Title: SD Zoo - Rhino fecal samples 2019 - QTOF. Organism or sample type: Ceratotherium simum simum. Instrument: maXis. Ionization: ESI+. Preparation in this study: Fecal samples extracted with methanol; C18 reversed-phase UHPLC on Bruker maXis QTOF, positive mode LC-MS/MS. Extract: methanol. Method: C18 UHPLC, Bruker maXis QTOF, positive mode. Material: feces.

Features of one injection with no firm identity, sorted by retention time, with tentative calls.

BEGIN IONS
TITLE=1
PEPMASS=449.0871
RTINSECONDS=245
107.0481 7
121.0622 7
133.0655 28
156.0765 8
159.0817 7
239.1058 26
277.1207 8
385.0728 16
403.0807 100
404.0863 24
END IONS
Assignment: Ion formula probably C24H17O9+. Confidence 0.79.

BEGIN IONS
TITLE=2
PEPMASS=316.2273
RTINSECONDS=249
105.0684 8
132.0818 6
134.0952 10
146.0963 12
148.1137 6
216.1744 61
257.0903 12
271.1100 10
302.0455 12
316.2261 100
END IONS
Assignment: Likely formula C20H29NO2 ([M+H]+, ion C20H30NO2+). This scan alone may not settle the call. Confidence 0.82.

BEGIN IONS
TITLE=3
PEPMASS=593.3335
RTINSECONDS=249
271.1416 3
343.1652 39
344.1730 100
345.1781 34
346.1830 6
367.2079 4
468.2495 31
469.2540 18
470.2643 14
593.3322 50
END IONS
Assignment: Likely formula C33H44N4O6 ([M+H]+, ion C33H45N4O6+). Confidence 0.87.
Possible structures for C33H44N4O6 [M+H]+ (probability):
CCC1=C(C)C(=O)NC1CC1=NC(=Cc2[nH]c(CC3NC(=O)C(CC)C3C)c(C)c2CCC(=O)O)C(CCC(=O)O)=C1C (in silico) (0.12)
CCC=C(C)C(Cc1[nH]c(C=C2N=C(CC3NC(=O)C(C)=C3CC)C(C)=C2CCC(=O)O)c(CCC(=O)O)c1C)NC=O (0.04)
not listed (0.84)

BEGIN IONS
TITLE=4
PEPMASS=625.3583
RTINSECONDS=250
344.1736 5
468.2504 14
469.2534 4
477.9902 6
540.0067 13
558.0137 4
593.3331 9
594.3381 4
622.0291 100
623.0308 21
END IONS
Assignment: The ion is C34H49N4O7+. This scan alone may not settle the call. Much of the strong signal is not assigned to this ion.

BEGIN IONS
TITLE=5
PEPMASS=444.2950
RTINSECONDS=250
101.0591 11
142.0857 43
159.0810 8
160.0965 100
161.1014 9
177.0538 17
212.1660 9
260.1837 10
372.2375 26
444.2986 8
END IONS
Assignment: Ion formula probably C23H42NO7+. This scan alone may not settle the call. Confidence 0.82.

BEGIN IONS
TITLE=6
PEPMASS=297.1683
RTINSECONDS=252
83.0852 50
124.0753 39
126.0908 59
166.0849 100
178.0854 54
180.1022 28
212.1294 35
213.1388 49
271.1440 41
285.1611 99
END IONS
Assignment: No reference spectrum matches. No formula scored well. Fragments with one fitting formula: 126.0908 C7H12NO+, 124.0753 C7H10NO+, 83.0852 C6H11+.

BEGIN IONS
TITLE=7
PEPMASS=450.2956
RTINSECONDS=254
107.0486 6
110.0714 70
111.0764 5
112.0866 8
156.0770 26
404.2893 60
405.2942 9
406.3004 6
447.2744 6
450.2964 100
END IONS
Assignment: Likely formula C24H39N3O5 ([M+H]+, ion C24H40N3O5+). Class: Carboxylic acids and derivatives. Confidence 0.79.

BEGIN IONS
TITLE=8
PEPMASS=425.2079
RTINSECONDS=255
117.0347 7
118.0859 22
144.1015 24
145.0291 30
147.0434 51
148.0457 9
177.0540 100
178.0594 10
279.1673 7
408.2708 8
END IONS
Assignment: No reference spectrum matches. No formula scored well. Fragments with one fitting formula: 144.1015 C7H14NO2+, 118.0859 C5H12NO2+.

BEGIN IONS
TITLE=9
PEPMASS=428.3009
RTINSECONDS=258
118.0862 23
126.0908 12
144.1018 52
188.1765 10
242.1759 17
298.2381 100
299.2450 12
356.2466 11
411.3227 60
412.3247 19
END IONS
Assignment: Ion formula probably C23H42NO6+. Confidence 0.50.

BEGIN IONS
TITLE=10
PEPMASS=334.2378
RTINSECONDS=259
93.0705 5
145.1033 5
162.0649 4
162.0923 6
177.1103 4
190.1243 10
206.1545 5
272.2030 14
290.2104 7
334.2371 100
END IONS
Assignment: Ion formula probably C20H32NO3+.

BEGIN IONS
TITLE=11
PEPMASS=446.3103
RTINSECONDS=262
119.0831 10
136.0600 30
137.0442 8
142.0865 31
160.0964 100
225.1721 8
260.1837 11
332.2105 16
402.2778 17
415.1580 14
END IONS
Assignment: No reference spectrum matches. No formula scored well. Fragments with one fitting formula: 160.0964 C7H14NO3+, 142.0865 C7H12NO2+.

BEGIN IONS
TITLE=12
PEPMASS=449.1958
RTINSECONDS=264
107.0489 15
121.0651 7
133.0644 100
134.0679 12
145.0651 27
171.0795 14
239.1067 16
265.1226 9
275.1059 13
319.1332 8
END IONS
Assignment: Likely formula C27H28O6 ([M+H]+, ion C27H29O6+). Confidence 0.87.

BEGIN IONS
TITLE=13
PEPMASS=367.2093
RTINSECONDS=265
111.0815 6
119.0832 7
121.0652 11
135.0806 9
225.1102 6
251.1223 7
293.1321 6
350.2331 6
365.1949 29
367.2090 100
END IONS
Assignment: The ion is C18H32NaO6+. This scan alone may not settle the call.

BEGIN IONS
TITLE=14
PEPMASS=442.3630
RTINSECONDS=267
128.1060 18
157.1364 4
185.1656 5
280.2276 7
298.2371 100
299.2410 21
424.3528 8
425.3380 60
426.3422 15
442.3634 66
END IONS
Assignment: Likely formula C24H47N3O4 ([M+H]+, ion C24H48N3O4+). Confidence 0.84.

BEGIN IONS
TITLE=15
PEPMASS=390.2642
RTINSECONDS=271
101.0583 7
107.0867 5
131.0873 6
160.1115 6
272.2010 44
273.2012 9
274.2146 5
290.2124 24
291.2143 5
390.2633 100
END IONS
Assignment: The ion is C23H36NO4+. This scan alone may not settle the call.

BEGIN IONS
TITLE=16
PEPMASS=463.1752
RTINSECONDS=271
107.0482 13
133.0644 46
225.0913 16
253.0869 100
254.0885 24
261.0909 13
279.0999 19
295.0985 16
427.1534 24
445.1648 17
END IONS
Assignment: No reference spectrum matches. No formula scored well. Losses from the precursor: H2O to 445.1648, 2 H2O to 427.1534.

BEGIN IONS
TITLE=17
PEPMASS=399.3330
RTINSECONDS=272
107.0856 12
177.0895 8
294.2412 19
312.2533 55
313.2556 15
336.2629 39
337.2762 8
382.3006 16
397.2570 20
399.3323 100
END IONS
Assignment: Likely formula C21H42N4O3 ([M+H]+, ion C21H43N4O3+). This scan alone may not settle the call. Confidence 0.72.

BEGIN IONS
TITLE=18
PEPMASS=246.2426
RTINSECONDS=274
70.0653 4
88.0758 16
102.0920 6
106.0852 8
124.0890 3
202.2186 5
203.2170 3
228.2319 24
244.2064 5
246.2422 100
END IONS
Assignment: The ion is C14H32NO2+. This scan alone may not settle the call. Confidence 0.92.
Possible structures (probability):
Myristic acid, CCCCCCCCCCCCCC(=O)O as [M+NH4]+ (0.30)
3-(undecylamino)propane-1,2-diol, CCCCCCCCCCCNCC(O)CO as [M+H]+ (0.03)
not listed (0.67)

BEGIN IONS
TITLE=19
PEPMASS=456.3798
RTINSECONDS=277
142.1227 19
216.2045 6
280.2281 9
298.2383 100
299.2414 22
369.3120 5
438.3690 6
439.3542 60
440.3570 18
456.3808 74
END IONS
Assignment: Likely formula C25H49N3O4 ([M+H]+, ion C25H50N3O4+). Confidence 0.86.

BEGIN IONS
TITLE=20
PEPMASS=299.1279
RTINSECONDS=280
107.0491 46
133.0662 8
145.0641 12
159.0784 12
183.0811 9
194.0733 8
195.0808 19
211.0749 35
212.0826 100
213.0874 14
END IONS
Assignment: Ion formula probably C18H19O4+. This ion alone may not settle the call. Confidence 0.59.

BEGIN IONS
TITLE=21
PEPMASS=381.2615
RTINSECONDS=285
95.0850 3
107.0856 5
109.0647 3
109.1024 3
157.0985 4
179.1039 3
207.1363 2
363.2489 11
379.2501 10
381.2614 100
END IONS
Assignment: Ion formula probably C20H38NaO5+. Confidence 0.65.

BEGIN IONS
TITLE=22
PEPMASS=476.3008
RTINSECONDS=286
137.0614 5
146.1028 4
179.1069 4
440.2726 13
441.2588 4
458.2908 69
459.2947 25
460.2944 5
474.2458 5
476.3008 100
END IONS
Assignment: The ion is C27H42NO6+. This scan alone may not settle the call. Confidence 0.91.

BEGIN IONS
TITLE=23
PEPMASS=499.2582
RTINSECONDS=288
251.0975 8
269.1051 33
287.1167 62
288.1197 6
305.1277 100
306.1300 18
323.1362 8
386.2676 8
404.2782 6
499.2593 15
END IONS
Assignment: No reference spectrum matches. Candidate ion formulas, none certain: C23H39N4O6S+, score 0.19.

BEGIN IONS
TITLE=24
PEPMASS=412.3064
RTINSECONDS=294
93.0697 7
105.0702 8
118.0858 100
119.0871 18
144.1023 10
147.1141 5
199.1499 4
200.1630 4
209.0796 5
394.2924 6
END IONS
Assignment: Ion formula probably C23H42NO5+. This scan alone may not settle the call. Confidence 0.86.

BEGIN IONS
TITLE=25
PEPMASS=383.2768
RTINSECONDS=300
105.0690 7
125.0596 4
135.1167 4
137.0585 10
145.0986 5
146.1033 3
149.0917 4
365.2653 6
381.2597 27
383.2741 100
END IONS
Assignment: Ion formula probably C20H40NaO5+.

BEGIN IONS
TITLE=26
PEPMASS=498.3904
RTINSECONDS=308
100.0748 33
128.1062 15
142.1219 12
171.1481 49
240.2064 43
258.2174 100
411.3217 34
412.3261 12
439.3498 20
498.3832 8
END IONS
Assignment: Ion formula probably C27H52N3O5+. Confidence 0.82.

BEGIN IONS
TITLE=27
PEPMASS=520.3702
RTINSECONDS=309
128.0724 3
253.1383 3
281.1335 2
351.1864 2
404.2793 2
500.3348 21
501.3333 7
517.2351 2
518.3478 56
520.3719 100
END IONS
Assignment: Ion formula probably C27H51N3NaO5+. This ion alone may not settle the call.

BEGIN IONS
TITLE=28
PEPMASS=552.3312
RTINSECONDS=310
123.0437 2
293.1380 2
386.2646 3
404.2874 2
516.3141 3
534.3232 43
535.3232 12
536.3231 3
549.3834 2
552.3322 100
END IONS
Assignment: Ion formula probably C33H46NO6+.

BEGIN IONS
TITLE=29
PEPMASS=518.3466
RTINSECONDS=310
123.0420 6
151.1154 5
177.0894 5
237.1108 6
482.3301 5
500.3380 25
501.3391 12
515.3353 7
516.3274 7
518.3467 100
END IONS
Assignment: Ion formula probably C30H48NO6+. This scan alone may not settle the call.

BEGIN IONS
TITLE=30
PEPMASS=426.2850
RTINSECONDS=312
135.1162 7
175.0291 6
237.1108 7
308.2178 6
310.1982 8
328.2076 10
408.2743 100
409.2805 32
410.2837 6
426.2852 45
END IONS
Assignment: Ion formula probably C23H40NO6+. Confidence 0.58.

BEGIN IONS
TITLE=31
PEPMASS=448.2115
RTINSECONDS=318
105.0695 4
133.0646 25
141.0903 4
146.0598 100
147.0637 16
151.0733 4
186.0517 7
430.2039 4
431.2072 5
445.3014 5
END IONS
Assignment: Ion formula probably C27H30NO5+. This scan alone may not settle the call. Confidence 0.81.

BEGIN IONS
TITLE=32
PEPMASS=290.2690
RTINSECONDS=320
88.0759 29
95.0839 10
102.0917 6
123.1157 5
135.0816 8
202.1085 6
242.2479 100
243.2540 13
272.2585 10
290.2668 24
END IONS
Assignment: Likely formula C16H35NO3 ([M+H]+, ion C16H36NO3+). Confidence 0.79.
Possible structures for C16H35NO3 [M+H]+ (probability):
N,N-bis(2-hydroxyethyl)dodecan-1-amine oxide, CCCCCCCCCCCC[N+]([O-])(CCO)CCO (0.46)
not listed (0.54)

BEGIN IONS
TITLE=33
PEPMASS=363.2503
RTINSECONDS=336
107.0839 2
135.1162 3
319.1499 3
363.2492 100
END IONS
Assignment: Ion formula probably C20H36NaO4+. This scan alone may not settle the call. Confidence 0.73.

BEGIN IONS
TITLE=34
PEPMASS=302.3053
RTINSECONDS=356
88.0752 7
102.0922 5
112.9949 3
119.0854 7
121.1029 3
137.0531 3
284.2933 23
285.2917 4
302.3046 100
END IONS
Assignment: The ion is C18H40NO2+.
